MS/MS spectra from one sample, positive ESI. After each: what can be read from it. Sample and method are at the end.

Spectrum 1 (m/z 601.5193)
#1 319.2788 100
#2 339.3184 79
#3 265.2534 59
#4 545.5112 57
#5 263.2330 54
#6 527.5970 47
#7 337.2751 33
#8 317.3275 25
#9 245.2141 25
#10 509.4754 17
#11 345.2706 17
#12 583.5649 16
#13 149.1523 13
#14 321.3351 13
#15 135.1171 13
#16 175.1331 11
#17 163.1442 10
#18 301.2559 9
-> Best ion formula, uncertain: C39H69O4+. Retention time: 1674 s.

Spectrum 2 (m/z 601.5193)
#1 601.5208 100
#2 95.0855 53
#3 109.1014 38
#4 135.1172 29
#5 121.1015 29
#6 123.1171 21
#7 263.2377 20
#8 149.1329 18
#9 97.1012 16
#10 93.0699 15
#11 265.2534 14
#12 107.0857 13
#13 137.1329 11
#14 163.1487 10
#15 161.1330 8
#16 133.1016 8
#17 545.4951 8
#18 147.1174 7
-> Best ion formula, uncertain: C39H69O4+. (p = 0.85). Retention time: 1674 s.
Peak assignments: 93.0699 = C7H9+ | 95.0855 = C7H11+ | 97.1012 = C7H13+ | 107.0857 = C8H11+ | 109.1014 = C8H13+ | 121.1015 = C9H13+ | 123.1171 = C9H15+ | 133.1016 = C10H13+ | 135.1172 = C10H15+ | 137.1329 = C10H17+ | 147.1174 = C11H15+ | 149.1329 = C11H17+ | 161.1330 = C12H17+ | 163.1487 = C12H19+ | 263.2377 = C18H31O+ | 265.2534 = C18H33O+ | 545.4951 = C36H65O3+ (C3H4O lost) | 601.5208 = C39H69O4+ (precursor)

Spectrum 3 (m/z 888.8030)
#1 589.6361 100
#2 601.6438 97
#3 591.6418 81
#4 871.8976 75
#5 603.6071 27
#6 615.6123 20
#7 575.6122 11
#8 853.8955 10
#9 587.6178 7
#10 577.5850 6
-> Best ion formula, uncertain: C56H106NO6+. This scan alone may not settle the call. Retention time: 1684 s.

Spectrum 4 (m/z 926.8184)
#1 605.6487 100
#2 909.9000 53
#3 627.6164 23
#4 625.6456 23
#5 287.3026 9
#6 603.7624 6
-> Best ion formula, uncertain: C59H108NO6+. (p = 0.85). Retention time: 1686 s.

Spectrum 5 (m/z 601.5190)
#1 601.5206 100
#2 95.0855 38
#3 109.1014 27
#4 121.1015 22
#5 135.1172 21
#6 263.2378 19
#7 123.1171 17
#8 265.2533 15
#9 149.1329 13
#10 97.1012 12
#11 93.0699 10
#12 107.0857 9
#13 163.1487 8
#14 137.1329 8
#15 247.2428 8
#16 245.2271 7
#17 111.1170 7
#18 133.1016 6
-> Best ion formula, uncertain: C39H69O4+. (p = 0.85). Retention time: 1664 s.
Peak assignments: 93.0699 = C7H9+ | 95.0855 = C7H11+ | 97.1012 = C7H13+ | 107.0857 = C8H11+ | 109.1014 = C8H13+ | 111.1170 = C8H15+ | 121.1015 = C9H13+ | 123.1171 = C9H15+ | 133.1016 = C10H13+ | 135.1172 = C10H15+ | 137.1329 = C10H17+ | 149.1329 = C11H17+ | 163.1487 = C12H19+ | 245.2271 = C18H29+ | 247.2428 = C18H31+ | 263.2378 = C18H31O+ | 265.2533 = C18H33O+ | 601.5206 = C39H69O4+ (precursor)

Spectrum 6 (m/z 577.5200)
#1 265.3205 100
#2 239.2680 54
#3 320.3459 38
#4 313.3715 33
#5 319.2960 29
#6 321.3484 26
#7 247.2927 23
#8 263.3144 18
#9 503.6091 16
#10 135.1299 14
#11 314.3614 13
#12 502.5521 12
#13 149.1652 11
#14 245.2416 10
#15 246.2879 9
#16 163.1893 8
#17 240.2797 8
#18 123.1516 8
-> Composition C37H69O4+; not identified further. This scan alone may not settle the call. Retention time: 1665 s.

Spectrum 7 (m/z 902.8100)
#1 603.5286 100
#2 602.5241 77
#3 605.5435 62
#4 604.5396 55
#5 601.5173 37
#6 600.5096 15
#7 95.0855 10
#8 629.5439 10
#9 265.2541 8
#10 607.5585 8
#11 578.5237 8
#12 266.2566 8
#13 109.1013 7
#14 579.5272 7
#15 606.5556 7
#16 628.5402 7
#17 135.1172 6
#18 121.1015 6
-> Composition C57H106NO6+; not identified further. The selected precursor is its M+2 isotope peak. Retention time: 1673 s.

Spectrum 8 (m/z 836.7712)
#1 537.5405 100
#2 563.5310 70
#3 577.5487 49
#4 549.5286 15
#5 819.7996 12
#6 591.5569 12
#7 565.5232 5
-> Best ion formula, uncertain: C52H102NO6+. Retention time: 1671 s.

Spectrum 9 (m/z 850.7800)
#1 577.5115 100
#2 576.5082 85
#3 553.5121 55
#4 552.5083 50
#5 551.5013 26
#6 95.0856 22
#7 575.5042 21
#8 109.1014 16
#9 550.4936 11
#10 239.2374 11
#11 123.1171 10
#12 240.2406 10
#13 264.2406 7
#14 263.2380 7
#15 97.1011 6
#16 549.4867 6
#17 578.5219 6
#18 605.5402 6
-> Best ion formula, uncertain: C53H102NO6+. The selected precursor is its M+2 isotope peak. Retention time: 1670 s.

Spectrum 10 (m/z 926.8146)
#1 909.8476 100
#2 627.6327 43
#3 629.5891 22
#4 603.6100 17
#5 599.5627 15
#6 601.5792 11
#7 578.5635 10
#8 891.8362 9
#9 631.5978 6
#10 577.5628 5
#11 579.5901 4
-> Composition C59H108NO6+; not identified further. This scan alone may not settle the call. (p = 0.96). Retention time: 1669 s.
Peak assignments: 599.5627 = C37H75O5+ | 601.5792 = C37H77O5+ | 603.6100 = C41H79O2+ | 629.5891 = C42H77O3+

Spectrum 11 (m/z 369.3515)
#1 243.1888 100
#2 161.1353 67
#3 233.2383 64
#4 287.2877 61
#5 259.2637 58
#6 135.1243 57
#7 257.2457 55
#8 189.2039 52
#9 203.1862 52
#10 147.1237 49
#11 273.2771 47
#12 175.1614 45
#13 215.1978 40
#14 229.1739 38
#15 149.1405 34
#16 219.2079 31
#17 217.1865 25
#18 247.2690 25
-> Best ion formula, uncertain: C27H45+. This scan alone may not settle the call. Much of the strong signal is not assigned to this ion. Retention time: 1675 s.

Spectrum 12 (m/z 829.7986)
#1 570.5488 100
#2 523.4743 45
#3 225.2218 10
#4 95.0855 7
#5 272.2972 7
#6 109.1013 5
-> Small ions: 109.1013 C8H13+, 95.0855 C7H11+. No confident formula. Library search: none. Retention time: 1667 s.

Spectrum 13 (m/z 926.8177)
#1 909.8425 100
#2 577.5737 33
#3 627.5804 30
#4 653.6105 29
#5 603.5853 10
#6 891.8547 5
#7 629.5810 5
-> Best ion formula, uncertain: C59H108NO6+. (p = 0.55). Retention time: 1677 s.
Peak assignments: 577.5737 = C42H73+ | 603.5853 = C44H75+ | 653.6105 = C41H81O5+

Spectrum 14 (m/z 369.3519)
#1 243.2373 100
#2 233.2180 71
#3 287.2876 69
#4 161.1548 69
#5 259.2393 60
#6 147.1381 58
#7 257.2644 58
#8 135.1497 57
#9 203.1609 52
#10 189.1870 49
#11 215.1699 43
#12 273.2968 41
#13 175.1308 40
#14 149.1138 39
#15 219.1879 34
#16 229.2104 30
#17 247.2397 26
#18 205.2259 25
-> Best ion formula, uncertain: C27H45+. This scan alone may not settle the call. Much of the strong signal is not assigned to this ion. Retention time: 1684 s.

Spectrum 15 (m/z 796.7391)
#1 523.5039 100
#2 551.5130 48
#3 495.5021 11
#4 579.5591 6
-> Best ion formula, uncertain: C49H98NO6+. Retention time: 1661 s.

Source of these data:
Organism: Homo sapiens
Acquired on: LTQ Velos ETD
Preparation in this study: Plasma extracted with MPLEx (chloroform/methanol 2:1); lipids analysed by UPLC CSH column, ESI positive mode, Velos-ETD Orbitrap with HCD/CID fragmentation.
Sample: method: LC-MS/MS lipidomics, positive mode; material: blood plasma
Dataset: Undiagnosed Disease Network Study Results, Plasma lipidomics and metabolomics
